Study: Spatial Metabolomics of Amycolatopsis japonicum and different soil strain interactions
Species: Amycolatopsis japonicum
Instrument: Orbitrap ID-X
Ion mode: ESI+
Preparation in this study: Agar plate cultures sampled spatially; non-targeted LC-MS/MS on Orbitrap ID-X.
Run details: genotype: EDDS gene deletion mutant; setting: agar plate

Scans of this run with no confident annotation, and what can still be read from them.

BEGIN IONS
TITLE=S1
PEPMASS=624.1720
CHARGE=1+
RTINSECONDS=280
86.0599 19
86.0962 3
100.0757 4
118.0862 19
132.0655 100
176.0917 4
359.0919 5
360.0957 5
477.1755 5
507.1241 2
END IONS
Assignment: Small ions: 132.0655 C5H10NO3+, 118.0862 C5H12NO2+, 86.0599 C4H8NO+. No formula scored well. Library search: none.

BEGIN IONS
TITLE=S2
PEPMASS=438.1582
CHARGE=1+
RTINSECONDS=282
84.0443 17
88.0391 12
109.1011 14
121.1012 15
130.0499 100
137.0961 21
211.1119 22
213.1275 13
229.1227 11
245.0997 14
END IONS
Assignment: Likely formula C21H27NO7S ([M+H]+, ion C21H28NO7S+). Estimated probability 0.81.
Annotated peaks: 84.0443 C4H6NO+; 88.0391 C3H6NO2+; 109.1011 C8H13+; 121.1012 C9H13+; 130.0499 C5H8NO3+; 137.0961 C9H13O+; 211.1119 C15H15O+; 213.1275 C15H17O+; 229.1227 C15H17O2+; 245.0997 C15H17OS+ loss of C6H11NO6

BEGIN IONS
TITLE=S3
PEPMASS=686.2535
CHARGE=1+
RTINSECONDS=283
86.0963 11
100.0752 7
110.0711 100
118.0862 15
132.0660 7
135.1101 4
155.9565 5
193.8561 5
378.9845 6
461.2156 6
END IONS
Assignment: Small ions: 132.0660 C5H10NO3+, 118.0862 C5H12NO2+, 110.0711 C5H8N3+, 100.0752 C5H10NO+, 86.0963 C5H12N+. No formula scored well. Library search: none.

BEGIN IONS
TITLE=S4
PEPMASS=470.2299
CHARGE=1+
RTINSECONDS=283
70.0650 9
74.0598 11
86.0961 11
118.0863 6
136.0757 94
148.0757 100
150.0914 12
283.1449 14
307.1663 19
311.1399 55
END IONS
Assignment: Small ions: 150.0914 C9H12NO+, 136.0757 C8H10NO+, 118.0863 C5H12NO2+, 86.0961 C5H12N+, 74.0598 C3H8NO+, 70.0650 C4H8N+. No formula scored well. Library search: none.

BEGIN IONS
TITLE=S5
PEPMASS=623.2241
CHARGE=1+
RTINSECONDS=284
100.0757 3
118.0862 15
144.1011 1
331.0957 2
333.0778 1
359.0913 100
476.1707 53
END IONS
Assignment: Small ions: 118.0862 C5H12NO2+. Formula candidates: C32H35N2O11+ 0.27. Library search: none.

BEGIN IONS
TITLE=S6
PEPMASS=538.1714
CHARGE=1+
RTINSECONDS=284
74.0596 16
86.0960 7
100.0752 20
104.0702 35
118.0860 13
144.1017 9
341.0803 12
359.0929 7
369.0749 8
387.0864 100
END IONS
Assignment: Small ions: 144.1017 C7H14NO2+, 118.0860 C5H12NO2+, 104.0702 C4H10NO2+, 100.0752 C5H10NO+, 86.0960 C5H12N+, 74.0596 C3H8NO+. No formula scored well. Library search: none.

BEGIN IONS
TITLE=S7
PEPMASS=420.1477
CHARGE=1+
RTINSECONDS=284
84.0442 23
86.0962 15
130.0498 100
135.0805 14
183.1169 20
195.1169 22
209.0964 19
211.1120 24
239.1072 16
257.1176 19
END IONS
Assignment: Likely formula C21H25NO6S ([M+H]+, ion C21H26NO6S+). Estimated probability 0.70.
Annotated peaks: 84.0442 C4H6NO+; 86.0962 C5H12N+; 130.0498 C5H8NO3+; 135.0805 C9H11O+; 183.1169 C14H15+; 195.1169 C15H15+; 209.0964 C15H13O+; 211.1120 C15H15O+; 239.1072 C16H15O2+ loss of C5H11NO4S; 257.1176 C16H17O3+ loss of C5H9NO3S

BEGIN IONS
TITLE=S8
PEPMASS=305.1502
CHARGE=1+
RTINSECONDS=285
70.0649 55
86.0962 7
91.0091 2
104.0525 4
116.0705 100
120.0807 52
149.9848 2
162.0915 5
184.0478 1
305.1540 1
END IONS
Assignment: [M+H]+ of C16H20N2O4; probably CC(=O)NC(Cc1ccccc1)C(=O)N1CCCC1C(=O)O or a near isomer. Estimated probability 0.75.
Ranked candidates for C16H20N2O4 [M+H]+: CC(=O)NC(Cc1ccccc1)C(=O)N1CCCC1C(=O)O 0.75; none of these 0.25
Annotated peaks: 70.0649 C4H8N+; 86.0962 C5H12N+; 116.0705 C5H10NO2+ loss of C11H11NO2; 120.0807 C8H10N+ loss of C8H11NO4; 162.0915 C10H12NO+ loss of C6H9NO3

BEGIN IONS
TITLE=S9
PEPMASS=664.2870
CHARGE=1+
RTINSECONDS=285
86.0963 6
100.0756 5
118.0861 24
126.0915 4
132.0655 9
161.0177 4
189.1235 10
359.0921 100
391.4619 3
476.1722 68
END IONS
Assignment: Small ions: 132.0655 C5H10NO3+, 118.0861 C5H12NO2+, 100.0756 C5H10NO+, 86.0963 C5H12N+. No formula scored well. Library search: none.

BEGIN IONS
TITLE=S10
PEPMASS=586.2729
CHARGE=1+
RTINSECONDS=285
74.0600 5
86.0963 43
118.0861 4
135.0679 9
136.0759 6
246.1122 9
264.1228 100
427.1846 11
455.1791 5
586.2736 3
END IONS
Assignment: Small ions: 136.0759 C8H10NO+, 86.0963 C5H12N+. No formula scored well. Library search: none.

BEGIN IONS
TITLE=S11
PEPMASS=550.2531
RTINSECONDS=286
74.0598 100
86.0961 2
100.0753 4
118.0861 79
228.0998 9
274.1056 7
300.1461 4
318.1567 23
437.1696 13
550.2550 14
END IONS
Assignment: Best ion formula, uncertain: C28H37N3NaO7+. Another ion of the same compound would help confirm this. Estimated probability 0.79.
Annotated peaks: 74.0598 C3H8NO+; 100.0753 C5H10NO+; 118.0861 C5H12NO2+; 228.0998 C12H15NNaO2+; 274.1056 C13H17NNaO4+; 300.1461 C18H19N3Na+; 318.1567 C18H21N3NaO+; 550.2550 C28H37N3NaO7+ (precursor)

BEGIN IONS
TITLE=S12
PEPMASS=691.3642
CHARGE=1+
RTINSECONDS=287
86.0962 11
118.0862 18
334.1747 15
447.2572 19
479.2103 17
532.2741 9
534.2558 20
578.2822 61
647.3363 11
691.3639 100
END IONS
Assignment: Small ions: 118.0862 C5H12NO2+, 86.0962 C5H12N+. No formula scored well. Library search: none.

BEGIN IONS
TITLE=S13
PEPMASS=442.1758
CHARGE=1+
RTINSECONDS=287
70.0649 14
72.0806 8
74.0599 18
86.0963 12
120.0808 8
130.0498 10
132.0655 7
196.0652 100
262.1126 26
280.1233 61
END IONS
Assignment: Neutral losses: C6H10O5 to 280.1233, C6H12O6 to 262.1126. Small ions: 132.0655 C5H10NO3+, 130.0498 C5H8NO3+, 120.0808 C8H10N+, 86.0963 C5H12N+, 74.0599 C3H8NO+, 72.0806 C4H10N+, 70.0649 C4H8N+. No formula scored well. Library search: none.

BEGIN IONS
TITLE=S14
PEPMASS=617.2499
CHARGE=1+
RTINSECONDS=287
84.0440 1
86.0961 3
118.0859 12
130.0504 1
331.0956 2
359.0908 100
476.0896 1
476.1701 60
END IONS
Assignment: Small ions: 118.0859 C5H12NO2+. Formula candidates: C34H37N2O9+ 0.33. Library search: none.

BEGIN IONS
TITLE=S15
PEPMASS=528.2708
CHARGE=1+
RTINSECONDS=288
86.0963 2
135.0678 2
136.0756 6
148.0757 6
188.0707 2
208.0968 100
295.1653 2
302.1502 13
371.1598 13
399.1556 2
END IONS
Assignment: Best ion formula, uncertain: C28H38N3O7+. Estimated probability 0.81.
Ranked candidates for C28H37N3O7 [M+H]+: CCN(C(=O)C(Cc1ccccc1)NC(=O)OC(C)(C)C)C(C(=O)NCC(=O)OC)c1ccc(O)c(C)c1 0.17; none of these 0.83
Annotated peaks: 136.0756 C8H10NO+; 148.0757 C9H10NO+; 208.0968 C11H14NO3+; 302.1502 C16H20N3O3+; 371.1598 C20H23N2O5+ loss of C8H15NO2
